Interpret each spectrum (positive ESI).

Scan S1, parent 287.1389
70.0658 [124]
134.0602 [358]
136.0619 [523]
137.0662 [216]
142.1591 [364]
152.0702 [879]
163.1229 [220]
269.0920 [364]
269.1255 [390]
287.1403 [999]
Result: Ion C16H19N2O3+, likely [M+H]+ of C16H18N2O3; structure open. Estimated probability 0.85. Observed at 489 s.
Annotated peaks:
287.1403 precursor
163.1229 C10H15N2+
152.0702 C8H10NO2+
134.0602 C8H8NO+
70.0658 C4H8N+

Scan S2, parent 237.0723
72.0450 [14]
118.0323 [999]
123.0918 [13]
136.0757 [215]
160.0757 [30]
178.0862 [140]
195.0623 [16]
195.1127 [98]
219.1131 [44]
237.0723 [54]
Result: Ranked ion formulas (unconfirmed): C8H17N2O2S2+ (score 0.29, explains 60%). Observed at 491 s.

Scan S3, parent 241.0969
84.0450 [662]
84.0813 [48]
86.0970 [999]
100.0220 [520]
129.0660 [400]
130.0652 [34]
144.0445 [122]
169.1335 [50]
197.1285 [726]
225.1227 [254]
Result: The ion is C14H13N2O2+. This scan alone may not settle the call. Observed at 488 s.

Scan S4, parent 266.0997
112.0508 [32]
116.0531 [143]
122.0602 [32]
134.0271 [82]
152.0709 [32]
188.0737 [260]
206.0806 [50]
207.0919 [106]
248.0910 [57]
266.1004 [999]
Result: Small ions: 152.0709 C8H10NO2+, 122.0602 C7H8NO+, 112.0508 C4H6N3O+. Observed at 484 s.

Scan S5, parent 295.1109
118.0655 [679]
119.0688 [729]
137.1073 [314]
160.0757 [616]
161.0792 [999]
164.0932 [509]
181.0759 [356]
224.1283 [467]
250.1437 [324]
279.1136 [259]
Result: Small ions: 164.0932 C7H10N5+, 160.0757 C10H10NO+, 137.1073 C8H13N2+, 118.0655 C8H8N+. Observed at 485 s.

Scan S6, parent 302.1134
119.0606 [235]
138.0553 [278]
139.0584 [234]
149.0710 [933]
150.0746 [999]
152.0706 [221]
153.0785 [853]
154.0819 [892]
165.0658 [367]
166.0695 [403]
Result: Ion C15H16N3O4+, likely [M+H]+ of C15H15N3O4; structure open. Estimated probability 0.77. Observed at 486 s.
Annotated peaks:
165.0658 C8H9N2O2+
153.0785 C8H11NO2+•
152.0706 C8H10NO2+
149.0710 C8H9N2O+
138.0553 C7H8NO2+
119.0606 C7H7N2+
Possible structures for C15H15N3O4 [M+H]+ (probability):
Cc1ncc(CO)c(C=NNc2ccc(C(=O)O)cc2)c1O 0.53
Cc1ncc(CO)c(C=NN=Cc2ccc(O)c(O)c2)c1O 0.08
not listed 0.39

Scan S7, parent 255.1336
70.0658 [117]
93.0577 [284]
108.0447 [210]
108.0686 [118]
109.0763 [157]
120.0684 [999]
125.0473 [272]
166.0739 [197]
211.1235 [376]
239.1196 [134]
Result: Precursor loses C6H10O4 to 109.0763. Small ions: 109.0763 C6H9N2+, 108.0447 C6H6NO+. Observed at 488 s.

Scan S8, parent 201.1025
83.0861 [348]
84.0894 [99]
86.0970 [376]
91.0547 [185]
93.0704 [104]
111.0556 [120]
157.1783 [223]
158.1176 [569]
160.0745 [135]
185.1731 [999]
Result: Small ions: 93.0704 C7H9+, 91.0547 C7H7+, 83.0861 C6H11+. Possible markers: 91.0547 (benzyl or tropylium). Observed at 490 s.

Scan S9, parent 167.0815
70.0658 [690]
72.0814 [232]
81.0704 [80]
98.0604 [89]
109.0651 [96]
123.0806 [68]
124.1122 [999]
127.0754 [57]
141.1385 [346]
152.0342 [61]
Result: Best ion formula, uncertain: C8H11N2O2+. This scan alone may not settle the call. Some main peaks are unassigned, so the spectrum may be mixed. Observed at 490 s.

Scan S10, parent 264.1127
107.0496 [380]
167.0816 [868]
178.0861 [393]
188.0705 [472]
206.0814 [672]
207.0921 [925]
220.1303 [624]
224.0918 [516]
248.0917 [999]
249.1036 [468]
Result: Small ions: 107.0496 C7H7O+. Observed at 487 s.

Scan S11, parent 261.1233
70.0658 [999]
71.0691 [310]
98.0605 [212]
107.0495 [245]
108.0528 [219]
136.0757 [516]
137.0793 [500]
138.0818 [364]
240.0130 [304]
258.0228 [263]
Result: Likely cyclo(tyrosyl-prolyl), O=C1NC(Cc2ccc(O)cc2)C(=O)N2CCCC12 or a close isomer (C14H16N2O3, [M+H]+). Likely class: Carboxylic acids and derivatives. Estimated probability 0.76. Observed at 486 s.
Annotated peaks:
136.0757 C8H10NO+
107.0495 C7H7O+
98.0605 C5H8NO+
70.0658 C4H8N+
Possible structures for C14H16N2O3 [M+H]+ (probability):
cyclo(tyrosyl-prolyl), O=C1NC(Cc2ccc(O)cc2)C(=O)N2CCCC12 0.76
O=C1NC2CCCN(C2=O)C1Cc1ccc(O)cc1 0.04
not listed 0.20

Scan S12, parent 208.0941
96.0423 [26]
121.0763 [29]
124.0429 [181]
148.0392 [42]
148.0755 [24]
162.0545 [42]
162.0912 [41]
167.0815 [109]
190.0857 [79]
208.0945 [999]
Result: Small ions: 167.0815 C8H11N2O2+, 148.0392 C8H6NO2+. Observed at 489 s.

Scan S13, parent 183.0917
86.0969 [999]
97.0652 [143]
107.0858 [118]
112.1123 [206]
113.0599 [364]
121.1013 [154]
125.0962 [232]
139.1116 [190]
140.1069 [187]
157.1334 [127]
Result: Best ion formula, uncertain: C12H11N2+. This spectrum alone may not be enough to confirm it. Some main peaks are unassigned, so the spectrum may be mixed. Observed at 483 s.

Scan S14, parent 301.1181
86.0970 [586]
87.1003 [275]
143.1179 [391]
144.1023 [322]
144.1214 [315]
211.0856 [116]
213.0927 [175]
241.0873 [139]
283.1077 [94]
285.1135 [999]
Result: Best ion formula, uncertain: C16H17N2O4+. This scan alone may not settle the call. Observed at 483 s.

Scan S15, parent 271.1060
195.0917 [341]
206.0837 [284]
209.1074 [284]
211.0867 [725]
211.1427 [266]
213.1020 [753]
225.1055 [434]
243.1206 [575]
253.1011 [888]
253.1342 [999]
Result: Not annotated. Observed at 487 s.

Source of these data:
Species: Streptomyces scabiei
Mass spectrometer: Q Exactive
Run details: strain: 87.22; genotype: wild type; extract: ethyl acetate; medium: modified MYM agar
Title: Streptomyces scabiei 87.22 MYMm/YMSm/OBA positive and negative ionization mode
